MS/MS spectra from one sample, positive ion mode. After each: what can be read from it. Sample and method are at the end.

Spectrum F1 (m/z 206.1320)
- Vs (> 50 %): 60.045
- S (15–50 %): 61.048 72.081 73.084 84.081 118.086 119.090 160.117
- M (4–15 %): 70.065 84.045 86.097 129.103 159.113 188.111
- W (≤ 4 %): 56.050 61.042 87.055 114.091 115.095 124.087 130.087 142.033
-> Fragments with one fitting formula: 129.103 C6H13N2O+, 86.097 C5H12N+, 84.081 C5H10N+, 72.081 C4H10N+, 70.065 C4H8N+, 60.045 C2H6NO+. tR 1.1 min.

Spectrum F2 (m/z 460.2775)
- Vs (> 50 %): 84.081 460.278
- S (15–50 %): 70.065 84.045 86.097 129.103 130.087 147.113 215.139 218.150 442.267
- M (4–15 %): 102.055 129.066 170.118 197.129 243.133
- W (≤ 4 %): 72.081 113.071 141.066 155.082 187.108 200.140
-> Likely formula C20H37N5O7 ([M+H]+, ion C20H38N5O7+). tR 1.1 min.
Peaks: 460.278 C20H38N5O7+ (precursor); 442.267 C20H36N5O6+ (H2O lost); 218.150 C9H20N3O3+; 215.139 C10H19N2O3+; 200.140 C9H18N3O2+; 197.129 C10H17N2O2+; 187.108 C8H15N2O3+; 170.118 C9H16NO2+; 155.082 C7H11N2O2+; 147.113 C6H15N2O2+; 141.066 C6H9N2O2+; 130.087 C6H12NO2+; 129.103 C6H13N2O+; 129.066 C5H9N2O2+; 113.071 C5H9N2O+; 102.055 C4H8NO2+; 86.097 C5H12N+; 84.081 C5H10N+; 84.045 C4H6NO+; 72.081 C4H10N+; 70.065 C4H8N+

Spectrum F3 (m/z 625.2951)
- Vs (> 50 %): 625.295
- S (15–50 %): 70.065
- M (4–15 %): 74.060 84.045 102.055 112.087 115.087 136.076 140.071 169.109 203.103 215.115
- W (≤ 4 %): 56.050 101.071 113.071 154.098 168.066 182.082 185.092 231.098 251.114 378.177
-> Fragments with one fitting formula: 140.071 C7H10NO2+, 136.076 C8H10NO+, 115.087 C5H11N2O+, 113.071 C5H9N2O+, 102.055 C4H8NO2+, 101.071 C4H9N2O+, 84.045 C4H6NO+, 74.060 C3H8NO+, 70.065 C4H8N+, 56.050 C3H6N+. tR 1.2 min.

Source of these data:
Sample origin: Homo sapiens
Instrument: Q Exactive
Sample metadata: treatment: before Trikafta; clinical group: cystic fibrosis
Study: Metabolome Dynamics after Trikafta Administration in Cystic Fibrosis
Tags: Cystic fibrosis, TRIKAFTA
